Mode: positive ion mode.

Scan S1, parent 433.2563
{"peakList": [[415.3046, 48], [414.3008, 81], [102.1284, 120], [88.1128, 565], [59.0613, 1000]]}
Small ions: 102.1284 C6H16N+, 88.1128 C5H14N+, 59.0613 C2H7N2+. Formula: undetermined. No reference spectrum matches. Retention time: 112 s.

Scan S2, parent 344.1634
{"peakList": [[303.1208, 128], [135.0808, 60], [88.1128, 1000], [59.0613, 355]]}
Small ions: 88.1128 C5H14N+, 59.0613 C2H7N2+. Candidate ion formulas, none certain: C15H26N3O4S+ 0.15. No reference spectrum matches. Retention time: 112 s.

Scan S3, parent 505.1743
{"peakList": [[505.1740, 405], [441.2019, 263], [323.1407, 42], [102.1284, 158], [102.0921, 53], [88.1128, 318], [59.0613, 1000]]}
Small ions: 102.1284 C6H16N+, 88.1128 C5H14N+, 59.0613 C2H7N2+. Formula: undetermined. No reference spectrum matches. Retention time: 113 s.

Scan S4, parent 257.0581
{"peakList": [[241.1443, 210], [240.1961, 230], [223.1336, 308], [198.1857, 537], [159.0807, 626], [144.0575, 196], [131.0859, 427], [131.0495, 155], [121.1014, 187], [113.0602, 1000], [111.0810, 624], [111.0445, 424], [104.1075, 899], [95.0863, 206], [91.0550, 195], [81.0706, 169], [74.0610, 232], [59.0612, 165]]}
Losses from the precursor: H3PO4 to 159.0807. Small ions: 95.0863 C7H11+, 91.0550 C7H7+, 81.0706 C6H9+, 74.0610 C3H8NO+, 59.0612 C2H7N2+. Often a marker: 91.0550 (benzyl or tropylium); isomers are possible. Formula: undetermined. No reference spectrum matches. Retention time: 113 s.

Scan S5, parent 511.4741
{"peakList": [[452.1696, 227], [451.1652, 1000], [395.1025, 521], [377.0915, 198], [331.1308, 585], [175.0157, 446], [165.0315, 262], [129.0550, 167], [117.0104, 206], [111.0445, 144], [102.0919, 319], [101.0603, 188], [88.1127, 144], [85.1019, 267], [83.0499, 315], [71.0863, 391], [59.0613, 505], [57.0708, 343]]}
Ion formula probably C32H63O4+. Much of the strong signal is not assigned to this ion. Retention time: 113 s.

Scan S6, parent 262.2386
{"peakList": [[262.2379, 1000, "C14H32NO3+ (precursor)"], [231.0485, 40], [230.0451, 347], [218.0819, 42], [201.2052, 57], [200.2013, 514, "C12H26NO+ (C2H6O2 lost)"], [188.0709, 67], [186.0554, 302], [171.0557, 47], [160.0457, 42], [158.0605, 71], [132.1387, 673, "C7H18NO+"], [130.0654, 74], [102.0919, 114, "C5H12NO+"], [89.0393, 61], [88.0764, 193, "C4H10NO+"], [86.0971, 95, "C5H12N+"], [70.0660, 90, "C4H8N+"]]}
Tentatively 2-[2-(2-hydroxyethoxy)ethyl-octylamino]ethanol, CCCCCCCCN(CCO)CCOCCO (C14H31NO3, [M+H]+). Estimated probability 0.51. Retention time: 113 s.
Ranked candidates for C14H31NO3 [M+H]+: 2-[2-(2-hydroxyethoxy)ethyl-octylamino]ethanol, CCCCCCCCN(CCO)CCOCCO: 0.51 | other: 0.49

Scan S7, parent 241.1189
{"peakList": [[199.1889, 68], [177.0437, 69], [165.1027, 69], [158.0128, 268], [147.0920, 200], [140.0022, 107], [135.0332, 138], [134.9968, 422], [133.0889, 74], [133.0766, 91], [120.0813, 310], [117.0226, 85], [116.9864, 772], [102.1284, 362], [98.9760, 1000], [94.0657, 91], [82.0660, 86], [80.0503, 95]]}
Probably not a sample metabolite as such: calcium adduct ion, CaC5H21N4O4+. Estimated probability 0.53. Retention time: 114 s.

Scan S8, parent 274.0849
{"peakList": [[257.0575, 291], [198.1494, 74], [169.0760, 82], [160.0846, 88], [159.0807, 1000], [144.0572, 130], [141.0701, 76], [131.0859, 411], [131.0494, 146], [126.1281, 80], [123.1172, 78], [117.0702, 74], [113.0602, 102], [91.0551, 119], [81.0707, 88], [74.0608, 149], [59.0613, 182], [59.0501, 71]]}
Candidate ion formulas, none certain: C10H16N3O4S+ 0.68. If right, neutral C10H15N3O4S, [M+H]+. Under C10H16N3O4S+: fragment formulas: 144.0572 C8H6N3+, 131.0494 C9H7O+, 126.1281 C8H16N+, 123.1172 C9H15+, 117.0702 C9H9+, 113.0602 C6H9O2+, 91.0551 C7H7+, 81.0707 C6H9+, 74.0608 C3H8NO+, 59.0613 C2H7N2+, 59.0501 C3H7O+. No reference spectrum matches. Retention time: 114 s.

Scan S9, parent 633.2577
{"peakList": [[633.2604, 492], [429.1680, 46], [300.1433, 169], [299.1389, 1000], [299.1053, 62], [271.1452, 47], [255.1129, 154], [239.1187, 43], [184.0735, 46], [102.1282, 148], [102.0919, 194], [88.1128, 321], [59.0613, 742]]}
Small ions: 102.1282 C6H16N+, 88.1128 C5H14N+, 59.0613 C2H7N2+. Formula: undetermined. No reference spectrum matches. Retention time: 114 s.

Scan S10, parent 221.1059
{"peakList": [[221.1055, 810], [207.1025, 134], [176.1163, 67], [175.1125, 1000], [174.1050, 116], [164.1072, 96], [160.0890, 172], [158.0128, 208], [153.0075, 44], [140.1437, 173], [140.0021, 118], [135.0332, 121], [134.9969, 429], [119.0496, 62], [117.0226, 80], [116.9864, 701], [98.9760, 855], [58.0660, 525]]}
Small ions: 140.1437 C9H18N+, 58.0660 C3H8N+. Formula: undetermined. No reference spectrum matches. Retention time: 114 s.

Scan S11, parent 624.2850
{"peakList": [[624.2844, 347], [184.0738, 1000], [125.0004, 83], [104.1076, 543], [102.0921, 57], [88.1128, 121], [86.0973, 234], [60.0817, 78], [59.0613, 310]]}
Small ions: 104.1076 C5H14NO+, 88.1128 C5H14N+, 86.0973 C5H12N+, 60.0817 C3H10N+, 59.0613 C2H7N2+. Often a marker: 104.1076 (choline); isomers are possible. Formula: undetermined. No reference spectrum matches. Retention time: 114 s.

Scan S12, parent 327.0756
{"peakList": [[327.0719, 231], [295.0484, 1000, "C13H12ClN2O4+ (CH4O lost)"], [287.1478, 145], [263.0214, 124, "C12H8ClN2O3+ (C2H8O2 lost)"], [249.0433, 610, "C12H10ClN2O2+ (C2H6O3 lost)"], [248.0925, 205, "C13H14NO4+ (CH2ClNO lost)"], [236.0107, 110, "C11H7ClNO3+ (C3H9NO2 lost)"], [235.0273, 161, "C11H8ClN2O2+ (C3H8O3 lost)"], [194.0371, 484, "C10H9ClNO+"], [191.0378, 115, "C10H8ClN2+"], [160.0761, 198, "C10H10NO+"], [119.0497, 267, "C8H7O+"], [103.0396, 171, "C4H7O3+"], [99.0447, 323, "C5H7O2+"], [88.1128, 976], [85.0291, 288, "C4H5O2+"], [75.0449, 779, "C3H7O2+"], [59.0613, 775, "C2H7N2+"]]}
C14H16ClN2O5+; most likely C14H15ClN2O5 as [M+H]+. No structure assigned. A better scan would help confirm this. Estimated probability 0.85. Retention time: 114 s.

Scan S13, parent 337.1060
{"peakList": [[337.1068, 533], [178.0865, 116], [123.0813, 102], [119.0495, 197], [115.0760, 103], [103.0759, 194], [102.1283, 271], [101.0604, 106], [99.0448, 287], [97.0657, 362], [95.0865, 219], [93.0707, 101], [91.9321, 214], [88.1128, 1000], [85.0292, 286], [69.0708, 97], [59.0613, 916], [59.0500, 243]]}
Ion formula probably C18H18NaO5+. The call may need more than this one scan. Retention time: 115 s.

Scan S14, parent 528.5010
{"peakList": [[511.4728, 84, "C32H63O4+ (NH3 lost)"], [329.2697, 104, "C19H37O4+"], [311.2581, 229], [147.0653, 181, "C6H11O4+"], [129.0548, 257, "C6H9O3+"], [113.1329, 43, "C8H17+"], [111.0445, 238, "C6H7O2+"], [102.1284, 213], [101.0604, 235, "C5H9O2+"], [99.1176, 42, "C7H15+"], [88.1128, 499], [85.1019, 385, "C6H13+"], [71.0863, 565, "C5H11+"], [59.0613, 1000], [57.0708, 470, "C4H9+"]]}
The ion is C32H66NO4+. Likely class: Fatty Acyls. Estimated probability 0.95. Retention time: 115 s.

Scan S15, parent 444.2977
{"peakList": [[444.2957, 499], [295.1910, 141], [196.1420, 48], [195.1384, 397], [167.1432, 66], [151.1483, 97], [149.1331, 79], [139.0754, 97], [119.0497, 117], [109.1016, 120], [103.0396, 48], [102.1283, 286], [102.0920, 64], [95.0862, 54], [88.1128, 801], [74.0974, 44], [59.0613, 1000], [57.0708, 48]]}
Small ions: 149.1331 C11H17+, 109.1016 C8H13+, 102.1283 C6H16N+, 95.0862 C7H11+, 88.1128 C5H14N+, 59.0613 C2H7N2+. Formula: undetermined. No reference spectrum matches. Retention time: 115 s.

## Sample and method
Sample origin: Homo sapiens
Acquired on: Q-Exactive
Preparation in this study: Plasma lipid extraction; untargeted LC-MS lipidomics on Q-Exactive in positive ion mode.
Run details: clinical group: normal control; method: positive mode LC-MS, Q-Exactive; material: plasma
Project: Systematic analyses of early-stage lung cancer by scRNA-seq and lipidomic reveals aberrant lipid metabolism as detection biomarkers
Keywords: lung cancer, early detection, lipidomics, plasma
